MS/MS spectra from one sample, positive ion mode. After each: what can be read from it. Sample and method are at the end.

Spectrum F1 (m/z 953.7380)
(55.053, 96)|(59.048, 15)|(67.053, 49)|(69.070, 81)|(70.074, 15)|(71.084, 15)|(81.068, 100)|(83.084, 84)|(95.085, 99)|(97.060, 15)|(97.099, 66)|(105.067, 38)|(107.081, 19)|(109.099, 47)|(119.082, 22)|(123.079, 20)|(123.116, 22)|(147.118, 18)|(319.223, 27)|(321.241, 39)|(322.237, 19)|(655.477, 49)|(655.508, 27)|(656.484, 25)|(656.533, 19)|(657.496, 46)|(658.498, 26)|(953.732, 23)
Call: Tentative composition C57H102NaO9+. Another ion of the same compound would help confirm this. Confidence 0.76. Retention time: 211 s.
Fragment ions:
55.053 = C4H7+
59.048 = C3H7O+
69.070 = C5H9+
71.084 = C5H11+
83.084 = C6H11+
95.085 = C7H11+
97.099 = C7H13+
123.116 = C9H15+
953.732 = C57H102NaO9+ precursor

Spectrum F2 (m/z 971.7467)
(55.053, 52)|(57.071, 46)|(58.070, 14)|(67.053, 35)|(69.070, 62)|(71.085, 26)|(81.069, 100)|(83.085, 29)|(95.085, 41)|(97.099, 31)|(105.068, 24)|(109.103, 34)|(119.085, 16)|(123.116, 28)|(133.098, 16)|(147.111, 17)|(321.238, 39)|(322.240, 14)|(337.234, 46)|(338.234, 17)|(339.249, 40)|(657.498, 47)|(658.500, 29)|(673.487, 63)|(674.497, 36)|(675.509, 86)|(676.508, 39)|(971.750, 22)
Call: Tentative composition C57H104NaO10+. Retention time: 206 s.
Fragment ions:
55.053 = C4H7+
57.071 = C4H9+
69.070 = C5H9+
71.085 = C5H11+
81.069 = C6H9+
83.085 = C6H11+
95.085 = C7H11+
97.099 = C7H13+
119.085 = C9H11+
123.116 = C9H15+
675.509 = C39H72NaO7+
971.750 = C57H104NaO10+ precursor

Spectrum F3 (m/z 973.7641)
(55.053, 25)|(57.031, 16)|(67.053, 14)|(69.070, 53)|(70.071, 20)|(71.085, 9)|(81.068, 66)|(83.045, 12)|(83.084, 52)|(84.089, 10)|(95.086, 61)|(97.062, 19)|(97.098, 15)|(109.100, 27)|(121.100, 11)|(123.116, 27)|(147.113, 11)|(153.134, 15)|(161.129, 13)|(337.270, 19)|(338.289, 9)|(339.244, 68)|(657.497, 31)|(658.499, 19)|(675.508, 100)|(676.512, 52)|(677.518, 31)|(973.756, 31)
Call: Tentative composition C57H106NaO10+. Another ion of the same compound would help confirm this. Confidence 0.67. Retention time: 208 s.
Fragment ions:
55.053 = C4H7+
69.070 = C5H9+
71.085 = C5H11+
83.045 = C3H8NaO+
83.084 = C6H11+
95.086 = C7H11+
97.062 = C4H10NaO+
121.100 = C9H13+
657.497 = C37H69O9+
675.508 = C37H71O10+
677.518 = C37H73O10+
973.756 = C57H106NaO10+ precursor

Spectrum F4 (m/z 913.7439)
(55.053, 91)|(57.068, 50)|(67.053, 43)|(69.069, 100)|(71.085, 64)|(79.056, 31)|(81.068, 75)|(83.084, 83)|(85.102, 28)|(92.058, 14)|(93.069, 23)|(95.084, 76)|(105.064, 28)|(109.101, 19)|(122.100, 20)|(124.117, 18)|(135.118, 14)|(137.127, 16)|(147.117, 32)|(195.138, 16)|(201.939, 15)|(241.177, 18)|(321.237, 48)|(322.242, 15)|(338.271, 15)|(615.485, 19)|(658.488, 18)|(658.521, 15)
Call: Tentative composition C55H102NaO8+. Retention time: 202 s.
Fragment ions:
55.053 = C4H7+
57.068 = C4H9+
69.069 = C5H9+
71.085 = C5H11+
83.084 = C6H11+
85.102 = C6H13+
93.069 = C7H9+
109.101 = C8H13+
135.118 = C10H15+
147.117 = C11H15+
195.138 = C12H19O2+
241.177 = C12H26NaO3+
321.237 = C18H34NaO3+
615.485 = C35H67O8+

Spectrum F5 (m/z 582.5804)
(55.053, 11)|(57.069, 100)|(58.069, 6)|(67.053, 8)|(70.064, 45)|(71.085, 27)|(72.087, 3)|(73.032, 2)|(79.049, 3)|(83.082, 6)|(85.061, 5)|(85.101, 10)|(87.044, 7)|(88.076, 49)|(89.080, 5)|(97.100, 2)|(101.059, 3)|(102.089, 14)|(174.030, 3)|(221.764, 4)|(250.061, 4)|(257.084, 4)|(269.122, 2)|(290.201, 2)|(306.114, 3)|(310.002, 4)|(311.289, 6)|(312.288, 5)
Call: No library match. Candidate ion formulas, none certain: C37H76NO3+, score 0.74. If right, neutral C37H75NO3, [M+H]+. If C37H76NO3+: fragment formulas: 312.288 C19H38NO2+, 88.076 C4H10NO+, 87.044 C4H7O2+, 85.101 C6H13+, 71.085 C5H11+, 70.064 C4H8N+, 67.053 C5H7+, 57.069 C4H9+, 55.053 C4H7+. Retention time: 207 s.

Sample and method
Source: Antarctic bacteria
Mass spectrometer: Agilent QTOF
Dataset: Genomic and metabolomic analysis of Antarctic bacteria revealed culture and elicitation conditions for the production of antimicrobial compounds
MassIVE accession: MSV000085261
